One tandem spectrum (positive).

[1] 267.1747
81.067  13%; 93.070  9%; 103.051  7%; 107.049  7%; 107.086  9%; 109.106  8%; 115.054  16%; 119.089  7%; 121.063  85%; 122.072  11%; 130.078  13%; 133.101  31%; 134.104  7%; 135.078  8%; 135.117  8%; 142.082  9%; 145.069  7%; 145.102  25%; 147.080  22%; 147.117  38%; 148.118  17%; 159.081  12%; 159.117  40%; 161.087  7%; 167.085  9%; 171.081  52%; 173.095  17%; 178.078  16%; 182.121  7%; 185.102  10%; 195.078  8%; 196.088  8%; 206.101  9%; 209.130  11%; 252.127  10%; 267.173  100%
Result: Tentatively Androsta-1,4-Dien-3,17-Dione, CC12C=CC(=O)C=C1CCC1C2CCC2(C)C(=O)CCC12 (C19H24O2, [M+H-H2O]+). Class: Steroids and steroid derivatives. Retention 3.2 min.
Chance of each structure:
  Androsta-1,4-Dien-3,17-Dione, CC12C=CC(=O)C=C1CCC1C2CCC2(C)C(=O)CCC12 as [M+H-H2O]+ (58%)
  CC12C=CCC1C1C=CC3=CC(=O)C=CC3(C)C1CC2 as [M+H]+ (8%)
  7alpha,17beta-Dihydroxyandrosta-1,4-dien-3-one, CC12C=CC(=O)C=C1CC(O)C1C2CCC2(C)C(O)CCC12 as [M+H-2H2O]+ (5%)
  none of these (29%)

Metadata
Organism: Homo sapiens
Instrument: maXis
Material: feces (swab extract)
Method: RP C18 LC-MS/MS positive, maXis qTOF
Extract: 90% ethanol
Dataset: AMG 500 antibiotics 09222016
Tags: Fecal, American Gut, antibiotic
